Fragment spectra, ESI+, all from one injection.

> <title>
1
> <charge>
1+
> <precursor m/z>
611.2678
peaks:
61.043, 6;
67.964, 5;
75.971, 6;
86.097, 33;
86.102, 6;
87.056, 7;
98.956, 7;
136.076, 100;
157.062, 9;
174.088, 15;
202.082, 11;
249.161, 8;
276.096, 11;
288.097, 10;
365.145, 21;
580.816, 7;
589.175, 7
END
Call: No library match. No formula scored well. Fragments with one fitting formula: 174.088 C6H12N3O3+, 157.062 C6H9N2O3+, 136.076 C8H10NO+, 87.056 C3H7N2O+, 86.097 C5H12N+. Possible markers: 136.076 (tyrosine immonium), 86.097 (leucine or isoleucine immonium). It comes off at 3.1 min.

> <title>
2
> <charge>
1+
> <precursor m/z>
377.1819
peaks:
70.066, 23 C4H8N+;
72.081, 8 C4H10N+;
84.081, 4 C5H10N+;
86.097, 13 C5H12N+;
87.056, 9 C3H7N2O+;
98.024, 3;
116.071, 54 C5H10NO2+;
120.081, 100 C8H10N+;
130.065, 30 C9H8N+;
136.076, 4;
172.076, 13 C11H10NO+;
175.087, 32 C10H11N2O+;
189.103, 6 C11H13N2O+;
200.070, 4;
206.242, 3;
217.097, 29 C12H13N2O2+;
234.123, 71 C12H16N3O2+;
343.131, 4
END
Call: [M+H]+ of C18H24N4O5; probably Asn-Phe-Pro, NC(=O)CC(N)C(=O)NC(Cc1ccccc1)C(=O)N1CCCC1C(=O)O or a near isomer. Likely class: Carboxylic acids and derivatives. It comes off at 3.1 min.
Structure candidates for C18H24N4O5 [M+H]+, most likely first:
- Asn-Phe-Pro, NC(=O)CC(N)C(=O)NC(Cc1ccccc1)C(=O)N1CCCC1C(=O)O 71%
- none of these 29%

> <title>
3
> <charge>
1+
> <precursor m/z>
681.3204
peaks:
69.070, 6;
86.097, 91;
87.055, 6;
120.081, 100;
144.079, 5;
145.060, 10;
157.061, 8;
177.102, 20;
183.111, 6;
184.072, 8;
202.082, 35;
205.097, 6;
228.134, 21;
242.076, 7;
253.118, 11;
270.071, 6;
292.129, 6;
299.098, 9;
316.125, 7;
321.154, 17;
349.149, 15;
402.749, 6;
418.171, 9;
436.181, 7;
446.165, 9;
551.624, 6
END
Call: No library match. No formula scored well. Fragments with one fitting formula: 120.081 C8H10N+, 87.055 C3H7N2O+, 86.097 C5H12N+, 69.070 C5H9+. Possible markers: 120.081 (phenylalanine immonium). It comes off at 3.1 min.

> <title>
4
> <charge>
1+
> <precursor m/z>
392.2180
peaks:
70.066, 26 C4H8N+;
72.081, 6 C4H10N+;
86.097, 100 C5H12N+;
116.071, 75 C5H10NO2+;
136.076, 96 C8H10NO+;
249.160, 38 C14H21N2O2+;
277.154, 4;
279.133, 7
END
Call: [M+H]+ of C20H29N3O5; a weak lead is Tyr-Ile-Pro, CCC(C)C(NC(=O)C(N)Cc1ccc(O)cc1)C(=O)N1CCCC1C(=O)O or something close to it. Likely class: Carboxylic acids and derivatives. It comes off at 3.2 min.
Structure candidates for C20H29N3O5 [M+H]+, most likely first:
- Tyr-Ile-Pro, CCC(C)C(NC(=O)C(N)Cc1ccc(O)cc1)C(=O)N1CCCC1C(=O)O 25%
- Tyr-Leu-Pro, CC(C)CC(NC(=O)C(N)Cc1ccc(O)cc1)C(=O)N1CCCC1C(=O)O 5%
- Leu-Tyr-Pro, CC(C)CC(N)C(=O)NC(Cc1ccc(O)cc1)C(=O)N1CCCC1C(=O)O 3%
- Ile-Tyr-Pro, CCC(C)C(N)C(=O)NC(Cc1ccc(O)cc1)C(=O)N1CCCC1C(=O)O 3%
- none of these 64%

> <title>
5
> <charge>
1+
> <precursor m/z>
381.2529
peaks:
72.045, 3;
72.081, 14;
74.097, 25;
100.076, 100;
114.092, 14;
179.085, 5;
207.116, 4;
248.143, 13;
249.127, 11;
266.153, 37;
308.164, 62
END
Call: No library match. No formula scored well. Fragments with one fitting formula: 114.092 C6H12NO+, 100.076 C5H10NO+, 74.097 C4H12N+, 72.081 C4H10N+. It comes off at 3.2 min.

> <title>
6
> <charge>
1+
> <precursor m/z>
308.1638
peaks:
58.066, 3;
72.045, 5 C3H6NO+;
72.081, 17 C4H10N+;
100.076, 100 C5H10NO+;
114.092, 13 C6H12NO+;
179.085, 7 C6H15N2O2S+;
207.116, 4 C8H19N2O2S+;
248.143, 8 C10H22N3O2S+ (loss of C2H4O2);
249.127, 6 C10H21N2O3S+ (loss of C2H5NO);
266.153, 29;
308.164, 12 precursor
END
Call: C12H26N3O4S+; most likely C12H25N3O4S as [M+H]+. No structure assigned. Likely class: Carboxylic acids and derivatives. It comes off at 3.3 min.
Structure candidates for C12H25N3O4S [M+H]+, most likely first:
- CC(=O)NCCCCN(CCCNC(C)=O)S(C)(=O)=O (in silico) 12%
- none of these 88%

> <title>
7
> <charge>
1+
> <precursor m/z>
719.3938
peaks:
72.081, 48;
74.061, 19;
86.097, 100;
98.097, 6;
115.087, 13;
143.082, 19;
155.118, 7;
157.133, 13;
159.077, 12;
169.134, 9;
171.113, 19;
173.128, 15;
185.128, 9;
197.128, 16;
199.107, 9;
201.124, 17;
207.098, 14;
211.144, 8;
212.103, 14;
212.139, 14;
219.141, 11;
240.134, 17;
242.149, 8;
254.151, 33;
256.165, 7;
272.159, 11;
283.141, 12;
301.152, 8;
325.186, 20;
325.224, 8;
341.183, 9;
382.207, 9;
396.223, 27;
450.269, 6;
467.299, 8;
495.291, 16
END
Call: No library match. No formula scored well. Fragments with one fitting formula: 171.113 C8H15N2O2+, 169.134 C9H17N2O+, 159.077 C6H11N2O3+, 155.118 C8H15N2O+, 143.082 C6H11N2O2+, 115.087 C5H11N2O+, 86.097 C5H12N+, 74.061 C3H8NO+, 72.081 C4H10N+. Possible markers: 86.097 (leucine or isoleucine immonium). It comes off at 3.3 min.

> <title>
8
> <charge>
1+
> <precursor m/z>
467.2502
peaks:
56.050, 4;
70.066, 6 C4H8N+;
72.081, 10 C4H10N+;
74.061, 11 C3H8NO+;
84.045, 8 C4H6NO+;
84.081, 4 C5H10N+;
86.097, 88 C5H12N+;
87.100, 5;
101.071, 18 C4H9N2O+;
120.081, 3;
135.068, 3;
136.076, 28 C8H10NO+;
174.092, 3;
192.102, 13 C11H14NO2+;
193.097, 8 C10H13N2O2+;
203.139, 21 C9H19N2O3+;
237.123, 100 C12H17N2O3+;
249.159, 4;
265.118, 22 C13H17N2O4+
END
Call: Tentative composition C22H35N4O7+. It comes off at 3.3 min.

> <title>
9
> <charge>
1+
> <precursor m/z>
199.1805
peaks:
69.070, 7 C5H9+;
72.045, 4 C3H6NO+;
74.097, 69 C4H12N+;
83.086, 5 C6H11+;
86.097, 100 C5H12N+;
100.076, 21 C5H10NO+ (loss of C6H13N);
193.947, 3;
194.943, 8;
199.181, 16 precursor
END
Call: Tentative composition C11H23N2O+. This spectrum alone may not be enough to confirm it. It comes off at 3.3 min.

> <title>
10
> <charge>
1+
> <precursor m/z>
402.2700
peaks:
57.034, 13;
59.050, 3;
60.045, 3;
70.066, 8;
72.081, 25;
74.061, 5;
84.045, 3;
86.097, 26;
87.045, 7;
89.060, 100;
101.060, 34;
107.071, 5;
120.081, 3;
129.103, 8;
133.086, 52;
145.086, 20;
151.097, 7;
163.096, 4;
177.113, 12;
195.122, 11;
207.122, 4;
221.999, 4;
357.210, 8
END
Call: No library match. No formula scored well. Fragments with one fitting formula: 151.097 C6H15O4+, 145.086 C7H13O3+, 133.086 C6H13O3+, 129.103 C6H13N2O+, 107.071 C4H11O3+, 101.060 C5H9O2+, 89.060 C4H9O2+, 87.045 C4H7O2+, 86.097 C5H12N+, 72.081 C4H10N+, 70.066 C4H8N+. Possible markers: 133.086 (polyethylene glycol unit), 89.060 (polyethylene glycol unit), 86.097 (leucine or isoleucine immonium). It comes off at 3.3 min.

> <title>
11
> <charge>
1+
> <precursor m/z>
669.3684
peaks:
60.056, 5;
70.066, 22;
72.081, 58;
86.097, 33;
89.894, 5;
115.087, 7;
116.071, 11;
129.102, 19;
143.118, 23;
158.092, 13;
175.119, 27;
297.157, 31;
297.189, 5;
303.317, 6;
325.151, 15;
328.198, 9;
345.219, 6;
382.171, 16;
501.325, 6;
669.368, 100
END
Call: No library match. No formula scored well. Fragments with one fitting formula: 143.118 C7H15N2O+, 129.102 C6H13N2O+, 116.071 C5H10NO2+, 115.087 C5H11N2O+, 86.097 C5H12N+, 72.081 C4H10N+. Possible markers: 86.097 (leucine or isoleucine immonium). It comes off at 3.3 min.

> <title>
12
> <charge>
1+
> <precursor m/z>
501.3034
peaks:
70.066, 4 C4H8N+;
72.081, 7 C4H10N+;
86.097, 100 C5H12N+;
141.104, 3;
157.134, 11 C8H17N2O+;
158.093, 9 C6H12N3O2+;
183.113, 11 C9H15N2O2+;
185.128, 4;
186.087, 8;
200.140, 7 C9H18N3O2+;
203.140, 4;
211.107, 10 C10H15N2O3+;
228.134, 49 C10H18N3O3+;
254.150, 6 C12H20N3O3+;
299.171, 33;
303.334, 6;
367.231, 5 C13H31N6O6+
END
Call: C22H41N6O7+; most likely C22H40N6O7 as [M+H]+. No structure assigned. It comes off at 3.3 min.

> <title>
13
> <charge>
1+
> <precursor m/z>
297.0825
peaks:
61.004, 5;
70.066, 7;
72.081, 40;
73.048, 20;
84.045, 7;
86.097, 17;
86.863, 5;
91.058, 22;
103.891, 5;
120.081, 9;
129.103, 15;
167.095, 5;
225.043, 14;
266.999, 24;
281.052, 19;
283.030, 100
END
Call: Likely iron adduct ion: FeC10H25O4S+. It comes off at 3.3 min.

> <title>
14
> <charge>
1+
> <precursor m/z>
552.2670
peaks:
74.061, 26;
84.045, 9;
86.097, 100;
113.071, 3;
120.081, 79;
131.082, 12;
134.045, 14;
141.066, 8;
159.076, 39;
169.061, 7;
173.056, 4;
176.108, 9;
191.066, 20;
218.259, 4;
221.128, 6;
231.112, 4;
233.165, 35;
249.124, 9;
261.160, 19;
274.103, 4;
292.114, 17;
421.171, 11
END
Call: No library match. No formula scored well. Fragments with one fitting formula: 169.061 C7H9N2O3+, 159.076 C6H11N2O3+, 141.066 C6H9N2O2+, 131.082 C5H11N2O2+, 120.081 C8H10N+, 86.097 C5H12N+, 84.045 C4H6NO+, 74.061 C3H8NO+. Possible markers: 120.081 (phenylalanine immonium), 86.097 (leucine or isoleucine immonium). It comes off at 3.4 min.

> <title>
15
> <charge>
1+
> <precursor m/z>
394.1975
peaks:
69.071, 3;
70.066, 13 C4H8N+;
72.081, 19 C4H10N+;
84.081, 4 C5H10N+;
86.097, 100 C5H12N+;
115.087, 4;
120.081, 84 C8H10N+;
233.164, 17;
281.113, 9 C13H17N2O5+
END
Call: [M+H]+ of C19H27N3O6; a weak lead is Ile-Phe-Asp, CCC(C)C(N)C(=O)NC(Cc1ccccc1)C(=O)NC(CC(=O)O)C(=O)O or something close to it. Likely class: Carboxylic acids and derivatives. It comes off at 3.4 min.
Structure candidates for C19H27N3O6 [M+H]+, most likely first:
- Ile-Phe-Asp, CCC(C)C(N)C(=O)NC(Cc1ccccc1)C(=O)NC(CC(=O)O)C(=O)O 51%
- Leu-Phe-Asp, CC(C)CC(N)C(=O)NC(Cc1ccccc1)C(=O)NC(CC(=O)O)C(=O)O 9%
- none of these 40%

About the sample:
Species: Leptolyngbya boryana PCC 6306
MS platform: Q Exactive HF
Preparation in this study: Shaking flask cultures centrifuged; supernatant extracted by SPE, cell pellet extracted with 80% methanol; Q Exactive HF non-targeted LC-MS/MS.
Extract: solid phase extraction
Setting: shaking flask culture
Material: culture supernatant
Title: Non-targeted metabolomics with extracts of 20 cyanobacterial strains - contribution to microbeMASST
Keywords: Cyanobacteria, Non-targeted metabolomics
